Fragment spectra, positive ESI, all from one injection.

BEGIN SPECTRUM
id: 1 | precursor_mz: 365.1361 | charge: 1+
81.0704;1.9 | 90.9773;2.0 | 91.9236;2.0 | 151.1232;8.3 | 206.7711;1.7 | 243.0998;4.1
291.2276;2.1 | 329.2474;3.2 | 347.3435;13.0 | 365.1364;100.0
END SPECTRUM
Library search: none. No confident formula. By mass alone: 151.1232 C9H15N2+, 81.0704 C6H9+. RT = 587 s

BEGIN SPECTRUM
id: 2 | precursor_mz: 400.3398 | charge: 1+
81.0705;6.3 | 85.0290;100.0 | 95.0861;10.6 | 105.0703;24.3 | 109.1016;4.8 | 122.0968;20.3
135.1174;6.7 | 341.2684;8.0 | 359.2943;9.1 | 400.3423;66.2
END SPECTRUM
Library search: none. No confident formula. By mass alone: 135.1174 C10H15+, 122.0968 C8H12N+, 105.0703 C8H9+, 95.0861 C7H11+, 85.0290 C4H5O2+. RT = 588 s

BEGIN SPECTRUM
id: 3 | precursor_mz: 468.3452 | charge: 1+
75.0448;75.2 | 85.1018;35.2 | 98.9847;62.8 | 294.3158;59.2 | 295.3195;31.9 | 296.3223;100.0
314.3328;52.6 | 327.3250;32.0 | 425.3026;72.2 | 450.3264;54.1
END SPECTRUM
Peaks explained: 425.3026 C21H46O6P+, 294.3158 C20H40N+, 98.9847 H4O4P+, 75.0448 C3H7O2+. The ion is C23H51NO6P+. Confidence 1.00. RT = 597 s

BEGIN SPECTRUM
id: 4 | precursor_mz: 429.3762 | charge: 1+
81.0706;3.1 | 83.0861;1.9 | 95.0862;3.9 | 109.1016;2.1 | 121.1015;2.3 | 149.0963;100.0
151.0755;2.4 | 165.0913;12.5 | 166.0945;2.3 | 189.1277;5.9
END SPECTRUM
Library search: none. Formula candidates: C26H53O2S+ (score 0.21, explains 92%). By mass alone: 149.0963 C10H13O+. RT = 599 s

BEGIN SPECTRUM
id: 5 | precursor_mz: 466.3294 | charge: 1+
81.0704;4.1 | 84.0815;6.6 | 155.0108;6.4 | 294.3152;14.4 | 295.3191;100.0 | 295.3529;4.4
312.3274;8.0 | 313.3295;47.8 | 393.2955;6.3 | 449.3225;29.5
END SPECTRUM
Tentative composition C23H49NO6P+. RT = 601 s

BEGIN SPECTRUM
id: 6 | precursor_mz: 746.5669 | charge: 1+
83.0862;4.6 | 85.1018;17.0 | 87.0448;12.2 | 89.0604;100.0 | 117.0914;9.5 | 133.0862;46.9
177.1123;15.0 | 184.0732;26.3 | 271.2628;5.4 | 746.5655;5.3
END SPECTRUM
Ion C37H80NO13+, likely [M+NH4]+ of C37H76O13; structure open. Confidence 0.75. RT = 611 s.
Candidates for C37H76O13 [M+NH4]+, with the chance of each: CCCCCCCCCCCCCOCCOCCOCCOCCOCCOCCOCCOCCOCCOCCOCCOCCO: 0.37 | CC(C)CCCCCCCCCCOCCOCCOCCOCCOCCOCCOCCOCCOCCOCCOCCOCCO: 0.04 | other: 0.59

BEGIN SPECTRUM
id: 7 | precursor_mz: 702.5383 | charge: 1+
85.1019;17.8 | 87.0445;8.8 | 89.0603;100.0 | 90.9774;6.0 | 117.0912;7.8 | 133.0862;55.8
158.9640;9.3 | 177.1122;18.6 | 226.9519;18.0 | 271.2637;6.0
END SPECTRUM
Fragments: 177.1122 C8H17O4+, 133.0862 C6H13O3+, 89.0603 C4H9O2+, 85.1019 C6H13+. [M+NH4]+ of C35H72O12; a weak lead is CCCCCCCCCCCCCOCCOCCOCCOCCOCCOCCOCCOCCOCCOCCOCCO or something close to it. Confidence 0.57. RT = 612 s.
Candidates for C35H72O12 [M+NH4]+, with the chance of each: CCCCCCCCCCCCCOCCOCCOCCOCCOCCOCCOCCOCCOCCOCCOCCO: 0.57 | other: 0.43

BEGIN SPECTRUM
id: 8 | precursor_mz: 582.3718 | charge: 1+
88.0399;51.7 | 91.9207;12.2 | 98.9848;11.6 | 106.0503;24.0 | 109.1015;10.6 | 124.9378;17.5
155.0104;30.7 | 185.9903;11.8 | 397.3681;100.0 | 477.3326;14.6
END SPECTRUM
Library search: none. No confident formula. By mass alone: 109.1015 C8H13+, 106.0503 C3H8NO3+, 88.0399 C3H6NO2+. RT = 613 s

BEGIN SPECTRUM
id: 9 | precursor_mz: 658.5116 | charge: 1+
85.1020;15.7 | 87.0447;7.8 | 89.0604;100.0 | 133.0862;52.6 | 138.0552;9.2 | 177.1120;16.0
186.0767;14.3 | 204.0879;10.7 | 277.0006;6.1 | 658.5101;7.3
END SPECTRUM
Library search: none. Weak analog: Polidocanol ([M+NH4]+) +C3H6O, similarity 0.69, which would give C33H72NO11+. No confident formula. By mass alone: 138.0552 C7H8NO2+, 133.0862 C6H13O3+, 89.0604 C4H9O2+, 87.0447 C4H7O2+, 85.1020 C6H13+. Commonly read as 133.0862 (polyethylene glycol unit), 89.0604 (polyethylene glycol unit), though other structures fit. RT = 614 s

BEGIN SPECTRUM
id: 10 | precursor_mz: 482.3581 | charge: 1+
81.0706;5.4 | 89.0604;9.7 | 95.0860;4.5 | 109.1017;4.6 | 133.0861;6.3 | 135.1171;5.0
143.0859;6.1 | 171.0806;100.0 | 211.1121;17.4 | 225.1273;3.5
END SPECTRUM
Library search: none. Formula candidates: C26H48N3O5+ (score 0.13, explains 96%). By mass alone: 143.0859 C11H11+, 133.0861 C6H13O3+, 89.0604 C4H9O2+, 81.0706 C6H9+. RT = 620 s

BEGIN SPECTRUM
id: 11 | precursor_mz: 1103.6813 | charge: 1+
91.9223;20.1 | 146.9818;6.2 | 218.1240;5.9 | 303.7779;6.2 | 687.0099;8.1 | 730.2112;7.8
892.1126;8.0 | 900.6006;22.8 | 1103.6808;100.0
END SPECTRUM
The ion is C54H100N2NaO19+. Another ion of the same compound would help confirm this. RT = 623 s

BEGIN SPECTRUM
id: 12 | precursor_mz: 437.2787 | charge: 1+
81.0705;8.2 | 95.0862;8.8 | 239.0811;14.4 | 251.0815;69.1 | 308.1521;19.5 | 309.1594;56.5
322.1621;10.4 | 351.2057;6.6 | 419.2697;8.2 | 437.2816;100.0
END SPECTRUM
Main product ions: 309.1594 C19H21N2O2+, 251.0815 C15H11N2O2+, 239.0811 C14H11N2O2+. Ion C27H37N2O3+, likely [M+H]+ of C27H36N2O3; structure open. Confidence 0.84. RT = 634 s

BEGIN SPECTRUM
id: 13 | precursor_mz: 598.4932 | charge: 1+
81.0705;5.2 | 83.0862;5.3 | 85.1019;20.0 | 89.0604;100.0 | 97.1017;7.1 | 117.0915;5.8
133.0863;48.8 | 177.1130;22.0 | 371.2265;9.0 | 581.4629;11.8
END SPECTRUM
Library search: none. No confident formula. By mass alone: 133.0863 C6H13O3+, 117.0915 C6H13O2+, 97.1017 C7H13+, 89.0604 C4H9O2+, 85.1019 C6H13+. Commonly read as 133.0863 (polyethylene glycol unit), 89.0604 (polyethylene glycol unit), though other structures fit. RT = 641 s

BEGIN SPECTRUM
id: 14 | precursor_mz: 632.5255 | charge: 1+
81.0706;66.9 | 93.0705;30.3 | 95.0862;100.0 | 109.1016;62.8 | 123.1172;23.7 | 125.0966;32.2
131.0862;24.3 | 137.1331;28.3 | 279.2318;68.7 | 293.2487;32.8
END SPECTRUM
Peaks explained: 279.2318 C18H31O2+, 109.1016 C8H13+, 95.0862 C7H11+, 81.0706 C6H9+. Tentative composition C39H70NO5+. Confidence 0.77. RT = 670 s

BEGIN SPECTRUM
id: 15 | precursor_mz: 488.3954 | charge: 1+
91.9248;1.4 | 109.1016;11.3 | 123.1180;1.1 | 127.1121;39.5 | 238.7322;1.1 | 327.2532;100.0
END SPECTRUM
Tentative composition C27H54NO6+. RT = 673 s

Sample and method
Organism: Mus musculus
Instrument: Q Exactive
Preparation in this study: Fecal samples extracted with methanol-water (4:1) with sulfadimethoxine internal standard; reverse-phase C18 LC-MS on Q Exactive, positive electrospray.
This injection: material: feces; method: C18 reverse phase, positive ESI, Q Exactive; extract: methanol-water (4:1); time: day 75; health: healthy; treatment: iron-deficient diet
Dataset: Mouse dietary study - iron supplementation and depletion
